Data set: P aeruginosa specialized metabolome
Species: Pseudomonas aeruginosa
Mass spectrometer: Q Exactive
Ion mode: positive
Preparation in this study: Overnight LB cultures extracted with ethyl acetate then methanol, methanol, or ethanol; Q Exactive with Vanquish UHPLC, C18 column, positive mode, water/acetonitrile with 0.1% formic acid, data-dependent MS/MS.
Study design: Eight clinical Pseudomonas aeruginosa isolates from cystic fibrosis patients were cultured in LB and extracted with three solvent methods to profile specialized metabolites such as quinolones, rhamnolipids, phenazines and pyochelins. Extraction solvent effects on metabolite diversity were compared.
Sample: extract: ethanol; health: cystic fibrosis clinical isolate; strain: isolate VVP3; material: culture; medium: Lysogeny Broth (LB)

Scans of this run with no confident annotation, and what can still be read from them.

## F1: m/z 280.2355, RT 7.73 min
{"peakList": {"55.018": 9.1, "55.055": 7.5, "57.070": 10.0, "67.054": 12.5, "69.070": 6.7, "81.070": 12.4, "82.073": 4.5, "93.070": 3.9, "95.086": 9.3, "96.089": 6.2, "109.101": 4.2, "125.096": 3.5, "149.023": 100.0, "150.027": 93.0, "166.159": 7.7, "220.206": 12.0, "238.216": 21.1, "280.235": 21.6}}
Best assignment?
Composition C18H31O2+; not identified further. The selected precursor is its M+1 isotope peak.

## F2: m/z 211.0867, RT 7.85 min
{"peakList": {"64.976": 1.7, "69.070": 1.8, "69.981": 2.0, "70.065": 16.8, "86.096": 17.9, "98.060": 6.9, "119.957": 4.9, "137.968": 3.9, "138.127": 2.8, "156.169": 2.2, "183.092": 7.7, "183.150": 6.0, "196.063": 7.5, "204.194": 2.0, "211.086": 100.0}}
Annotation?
Composition C13H11N2O+; not identified further.

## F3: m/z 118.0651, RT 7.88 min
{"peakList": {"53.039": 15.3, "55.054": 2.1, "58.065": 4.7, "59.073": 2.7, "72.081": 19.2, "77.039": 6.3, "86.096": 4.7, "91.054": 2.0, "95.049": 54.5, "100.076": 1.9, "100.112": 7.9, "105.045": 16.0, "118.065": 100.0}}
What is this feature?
Composition C8H8N+; not identified further.

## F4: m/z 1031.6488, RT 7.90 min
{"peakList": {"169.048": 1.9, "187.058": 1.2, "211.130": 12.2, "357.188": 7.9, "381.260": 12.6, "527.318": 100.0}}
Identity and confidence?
Composition C52H96NaO18+; not identified further. Some main peaks are unassigned, so the spectrum may be mixed.

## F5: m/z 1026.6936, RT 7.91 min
{"peakList": {"57.034": [4.9, "C3H5O+"], "69.070": [17.5, "C5H9+"], "71.049": [16.8, "C4H7O+"], "81.070": [6.5, "C6H9+"], "83.086": [6.8, "C6H11+"], "85.029": [15.9, "C4H5O2+"], "93.070": [5.2, "C7H9+"], "95.085": [5.1, "C7H11+"], "97.065": [12.4, "C6H9O+"], "107.086": [6.7, "C8H11+"], "111.117": [4.7, "C8H15+"], "129.054": [6.1, "C6H9O3+"], "135.117": [33.2, "C10H15+"], "153.127": [76.8, "C10H17O+"], "171.138": [41.3, "C10H19O2+"], "359.279": [100.0, "C20H39O5+"], "505.335": [16.2, "C26H49O9+"], "522.363": 70.6}}
Annotation?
Likely Rha-C10-C10, CCCCCCCC(CC(=O)O)OC(=O)CC(CCCCCCC)OC1OC(C)C(O)C(O)C1O or a close isomer (C26H48O9, [2M+NH4]+). Likely class: Fatty Acyls. Another ion of the same compound would help confirm this.

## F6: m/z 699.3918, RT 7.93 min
{"peakList": {"71.049": [1.5, "C4H7O+"], "85.028": [1.7, "C4H5O2+"], "88.072": 0.7, "169.047": [2.3, "C6H10NaO4+"], "187.056": 1.0, "207.088": 0.6, "211.130": [8.1, "C10H20NaO3+"], "261.936": 0.6, "315.105": [13.3, "C12H20NaO8+"], "333.115": [1.4, "C12H22NaO9+"], "357.188": [3.0, "C16H30NaO7+"], "358.685": 0.7, "407.276": [13.9, "C22H40NaO5+"], "413.368": 0.7, "503.245": [1.9, "C22H40NaO11+"], "553.335": [3.1, "C28H50NaO9+"], "699.391": [100.0, "C34H60NaO13+ precursor"]}}
What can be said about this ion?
C34H60NaO13+; most likely C34H60O13 as [M+Na]+. No structure assigned. Likely class: Fatty Acyls.
Structure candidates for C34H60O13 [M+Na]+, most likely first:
CCCCCCCC=CC(CC(=O)O)OC(=O)CC(CCCCCCC)OC1OC(C)C(O)C(O)C1OC1OC(C)C(O)C(O)C1O (in silico) 0.12
other 0.88

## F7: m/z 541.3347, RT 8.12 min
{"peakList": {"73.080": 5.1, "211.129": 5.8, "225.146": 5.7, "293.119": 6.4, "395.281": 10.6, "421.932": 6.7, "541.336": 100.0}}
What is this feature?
Composition C27H50NaO9+; not identified further. Another ion of the same compound would help confirm this.

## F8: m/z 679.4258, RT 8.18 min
{"peakList": {"69.070": [28.2, "C5H9+"], "71.049": [38.3, "C4H7O+"], "81.070": [16.5, "C6H9+"], "83.049": [36.7, "C5H7O+"], "83.085": [16.8, "C6H11+"], "85.028": [78.7, "C4H5O2+"], "107.085": [21.3, "C8H11+"], "111.044": [29.4, "C6H7O2+"], "129.054": [23.2, "C6H9O3+"], "135.117": [34.8, "C10H15+"], "153.127": [37.8, "C10H17O+"], "163.148": [27.4, "C12H19+"], "171.137": [18.5, "C10H19O2+"], "181.158": [19.5, "C12H21O+"], "199.169": [26.8, "C12H23O2+"], "217.180": [17.3, "C12H25O3+"], "293.122": [100.0, "C12H21O8+"], "387.309": [91.9, "C22H43O5+"]}}
What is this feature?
[M+H]+ of C34H62O13; a weak lead is CCCCCCCCCC(CC(=O)OC(CCCCCCC)CC(=O)O)OC1OC(C)C(O)C(O)C1OC1OC(C)C(O)C(O)C1O or something close to it.
Structure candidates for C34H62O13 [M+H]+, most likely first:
CCCCCCCCCC(CC(=O)OC(CCCCCCC)CC(=O)O)OC1OC(C)C(O)C(O)C1OC1OC(C)C(O)C(O)C1O 0.11
CCCCCCCCCC(CC(=O)O)OC(=O)CC(CCCCCCC)OC1OC(C)C(O)C(O)C1OC1OC(C)C(O)C(O)C1O 0.04
other 0.85
